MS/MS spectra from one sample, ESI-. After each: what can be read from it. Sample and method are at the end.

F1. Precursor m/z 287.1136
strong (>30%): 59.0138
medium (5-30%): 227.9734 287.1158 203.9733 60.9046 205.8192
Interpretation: Tentative composition C13H19O7-. Estimated probability 0.56. The spectrum may be mixed. Retention 14.1 min. CE 30.
Peak assignments: 287.1158 C13H19O7- precursor | 59.0138 C2H3O2-

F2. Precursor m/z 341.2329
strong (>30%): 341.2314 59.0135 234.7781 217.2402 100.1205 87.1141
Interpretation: Tentative composition C19H33O5-. The spectrum may be mixed. Retention 14.1 min. CE 30.

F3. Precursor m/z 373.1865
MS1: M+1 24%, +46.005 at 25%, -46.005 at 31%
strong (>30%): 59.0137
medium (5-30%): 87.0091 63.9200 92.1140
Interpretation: The ion is C18H29O8-. A better scan would help confirm this. Estimated probability 0.96. Retention 14.1 min. CE 30.
Peak assignments: 87.0091 C3H3O3- | 59.0137 C2H3O2-

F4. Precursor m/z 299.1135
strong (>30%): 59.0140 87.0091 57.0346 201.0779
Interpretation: The ion is C14H19O7-. A better scan would help confirm this. Estimated probability 0.92. The spectrum may be mixed. Retention 14.1 min. CE 30.
Peak assignments: 87.0091 C3H3O3- | 59.0140 C2H3O2- | 57.0346 C3H5O-

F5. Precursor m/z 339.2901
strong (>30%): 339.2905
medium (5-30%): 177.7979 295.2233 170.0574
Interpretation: Tentative composition C21H39O3-. The spectrum may be mixed. Retention 14.1 min. CE 30.

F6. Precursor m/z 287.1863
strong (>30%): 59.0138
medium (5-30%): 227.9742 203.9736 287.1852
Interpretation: Tentative composition C15H27O5-. This ion alone may not settle the call. Estimated probability 0.85. The spectrum may be mixed. Retention 14.1 min. CE 30.
Peak assignments: 287.1852 C15H27O5- precursor | 59.0138 C2H3O2-

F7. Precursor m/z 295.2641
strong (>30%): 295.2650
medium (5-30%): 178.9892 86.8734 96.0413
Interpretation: The ion is C19H35O2-. Possibly formed in the source. The spectrum may be mixed. Retention 14.1 min. CE 30.

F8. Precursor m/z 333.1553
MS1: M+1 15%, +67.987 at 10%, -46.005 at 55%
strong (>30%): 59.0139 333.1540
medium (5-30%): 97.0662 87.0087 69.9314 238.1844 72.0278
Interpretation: Tentative composition C15H25O8-. Estimated probability 0.66. Retention 14.1 min. CE 30.
Peak assignments: 333.1540 C15H25O8- precursor | 97.0662 C6H9O- | 87.0087 C3H3O3- | 59.0139 C2H3O2-

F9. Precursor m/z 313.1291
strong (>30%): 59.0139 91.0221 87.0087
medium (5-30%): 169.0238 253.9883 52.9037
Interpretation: Tentative composition C15H21O7-. A better scan would help confirm this. Estimated probability 0.83. The spectrum may be mixed. Retention 14.1 min. CE 30.
Peak assignments: 87.0087 C3H3O3- | 59.0139 C2H3O2-

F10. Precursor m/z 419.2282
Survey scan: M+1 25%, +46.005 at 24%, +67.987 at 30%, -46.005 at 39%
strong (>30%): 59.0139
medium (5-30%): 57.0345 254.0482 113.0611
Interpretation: Tentative composition C20H35O9-. Estimated probability 0.80. Retention 14.1 min. CE 30.
Peak assignments: 113.0611 C6H9O2- | 59.0139 C2H3O2- | 57.0345 C3H5O-

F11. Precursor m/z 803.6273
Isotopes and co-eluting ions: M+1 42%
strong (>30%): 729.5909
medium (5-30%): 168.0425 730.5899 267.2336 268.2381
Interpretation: C44H88N2O8P-; most likely C42H85N2O6P as [M+CH3COO]-. No structure assigned. Estimated probability 0.73. Retention 14.1 min. CE 30.
Peak assignments: 729.5909 C41H82N2O6P- loss of C3H6O2 | 267.2336 C17H31O2- | 168.0425 C4H11NO4P-

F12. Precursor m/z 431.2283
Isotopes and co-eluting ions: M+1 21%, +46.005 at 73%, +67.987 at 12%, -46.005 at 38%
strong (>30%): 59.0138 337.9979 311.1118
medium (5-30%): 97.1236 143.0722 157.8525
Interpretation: The ion is C21H35O9-. A better scan would help confirm this. Estimated probability 0.93. Retention 14.1 min. CE 30.
Peak assignments: 143.0722 C7H11O3- | 59.0138 C2H3O2-

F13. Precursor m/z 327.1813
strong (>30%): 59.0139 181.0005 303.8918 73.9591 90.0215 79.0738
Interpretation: Tentative composition C17H27O6-. A better scan would help confirm this. The spectrum may be mixed. Retention 14.1 min. CE 30.

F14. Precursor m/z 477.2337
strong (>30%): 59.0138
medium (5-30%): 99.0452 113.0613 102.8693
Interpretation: Tentative composition C22H37O11-. Estimated probability 0.81. The spectrum may be mixed. Retention 14.1 min. CE 30.
Peak assignments: 113.0613 C6H9O2- | 99.0452 C5H7O2- | 59.0138 C2H3O2-

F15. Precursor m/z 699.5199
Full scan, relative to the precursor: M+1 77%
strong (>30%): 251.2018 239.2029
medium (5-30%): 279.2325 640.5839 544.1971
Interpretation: Tentative composition C43H71O7-. Estimated probability 0.59. Retention 14.1 min. CE 30.
Peak assignments: 279.2325 C18H31O2- | 251.2018 C16H27O2-

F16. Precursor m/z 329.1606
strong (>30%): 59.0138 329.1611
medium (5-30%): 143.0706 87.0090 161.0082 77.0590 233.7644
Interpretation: Tentative composition C16H25O7-. A better scan would help confirm this. Estimated probability 0.87. The spectrum may be mixed. Retention 14.1 min. CE 30.
Peak assignments: 329.1611 C16H25O7- precursor | 161.0082 C5H5O6- | 143.0706 C7H11O3- | 87.0090 C3H3O3- | 59.0138 C2H3O2-

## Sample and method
Species: Caenorhabditis elegans
Instrument: Thermo Orbitrap ID-X Tribrid
Genotype: wild type
Medium: NGM plates with OP50, 51 mM NaCl
Method: negative mode lipidomics, C18
Time: day 1 adult
Material: whole worms (day 1 adults)
Sample metadata: sample source: C.Elegans tissue
Data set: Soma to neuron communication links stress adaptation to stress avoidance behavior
